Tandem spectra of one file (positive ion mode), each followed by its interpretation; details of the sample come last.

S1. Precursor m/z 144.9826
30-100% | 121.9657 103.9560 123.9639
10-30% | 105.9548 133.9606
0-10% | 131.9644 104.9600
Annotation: Likely inorganic or metal-containing ion. Observed at 9.8 min.

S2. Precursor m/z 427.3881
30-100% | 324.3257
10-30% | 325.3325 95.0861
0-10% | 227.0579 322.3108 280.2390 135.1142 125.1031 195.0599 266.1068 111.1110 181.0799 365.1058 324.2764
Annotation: Likely carboxymethyl-dimethyl-[3-(octadecanoylamino)propyl]azanium, CCCCCCCCCCCCCCCCCC(=O)NCCC[N+](C)(C)CC(=O)[O-] or a close isomer (C25H50N2O3, [M+H]+). Class: Carboxylic acids and derivatives. Observed at 7.5 min.
Peak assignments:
- 95.0861 C7H11+
- 322.3108 C21H40NO+
- 324.3257 C21H42NO+
Ranked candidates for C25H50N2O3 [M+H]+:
- carboxymethyl-dimethyl-[3-(octadecanoylamino)propyl]azanium, CCCCCCCCCCCCCCCCCC(=O)NCCC[N+](C)(C)CC(=O)[O-] 0.77
- other 0.23

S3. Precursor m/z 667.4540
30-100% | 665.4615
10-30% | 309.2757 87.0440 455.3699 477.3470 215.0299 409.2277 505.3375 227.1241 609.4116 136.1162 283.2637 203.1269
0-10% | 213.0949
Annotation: Fragments with one fitting formula: 87.0440 C4H7O2+. Observed at 8.2 min.

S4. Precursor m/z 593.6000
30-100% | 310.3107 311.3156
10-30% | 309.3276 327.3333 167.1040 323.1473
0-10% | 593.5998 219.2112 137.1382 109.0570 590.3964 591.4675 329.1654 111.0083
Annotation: [M+H]+ of C38H76N2O2; a weak lead is CCCCCCCCCCCCCCCCCC(=O)NCCNC(=O)CCCCCCCCCCCCCCCCC or something close to it. Observed at 9.0 min.
Peak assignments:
- 219.2112 C16H27+
- 309.3276 C20H41N2+
- 310.3107 C20H40NO+
- 593.5998 C38H77N2O2+ (precursor)
Ranked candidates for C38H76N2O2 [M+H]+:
- CCCCCCCCCCCCCCCCCC(=O)NCCNC(=O)CCCCCCCCCCCCCCCCC 0.50
- other 0.50

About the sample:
Sample origin: Homo sapiens
Mass spectrometer: maXis
Time: clinic visit
Treatment: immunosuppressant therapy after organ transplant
Material: axilla skin swab
Clinical group: transplant recipients, chronic illness
Method: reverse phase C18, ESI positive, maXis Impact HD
Extract: methanol 100%
Side: Left
Dataset: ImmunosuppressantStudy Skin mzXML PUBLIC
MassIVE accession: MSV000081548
